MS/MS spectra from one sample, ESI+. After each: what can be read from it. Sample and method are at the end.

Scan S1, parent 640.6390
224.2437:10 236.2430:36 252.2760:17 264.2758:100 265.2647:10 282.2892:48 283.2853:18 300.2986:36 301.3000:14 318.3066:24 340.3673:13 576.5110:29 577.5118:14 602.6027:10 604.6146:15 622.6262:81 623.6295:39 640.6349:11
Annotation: Mass differences fit H2O to 622.6262, 2 H2O to 604.6146. Formula: undetermined. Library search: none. It comes off at 10.3 min.

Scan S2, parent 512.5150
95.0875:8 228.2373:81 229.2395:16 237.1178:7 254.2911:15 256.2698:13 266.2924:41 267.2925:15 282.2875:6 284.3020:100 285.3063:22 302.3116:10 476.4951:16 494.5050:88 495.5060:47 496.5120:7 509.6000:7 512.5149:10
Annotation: Mass differences fit H2O to 494.5050, 2 H2O to 476.4951. Formula: undetermined. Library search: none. It comes off at 10.4 min.

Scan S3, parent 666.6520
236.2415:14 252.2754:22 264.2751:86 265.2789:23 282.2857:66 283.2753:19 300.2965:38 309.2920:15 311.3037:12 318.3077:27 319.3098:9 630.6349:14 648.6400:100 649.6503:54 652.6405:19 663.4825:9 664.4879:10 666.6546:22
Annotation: Mass differences fit H2O to 648.6400, 2 H2O to 630.6349. Formula: undetermined. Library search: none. It comes off at 10.3 min.

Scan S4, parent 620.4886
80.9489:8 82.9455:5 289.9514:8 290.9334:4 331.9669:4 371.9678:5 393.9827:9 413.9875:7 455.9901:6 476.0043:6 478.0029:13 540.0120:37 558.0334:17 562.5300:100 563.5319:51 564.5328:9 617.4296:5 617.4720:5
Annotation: Ion formula probably C35H67NNaO6+. Another ion of the same compound would help confirm this. Much of the strong signal is not assigned to this ion. It comes off at 11.0 min.

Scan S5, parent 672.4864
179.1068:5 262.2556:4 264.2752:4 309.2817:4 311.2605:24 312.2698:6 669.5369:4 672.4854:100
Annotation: Formula candidates: C40H66NO7+ (score 0.24, explains 77%). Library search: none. It comes off at 11.8 min.

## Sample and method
Sample origin: Homo sapiens
MS platform: maXis
Run details: extract: methanol; time: time point 4; material: saliva
Study: SEED - Saliva Metabolomics
Repository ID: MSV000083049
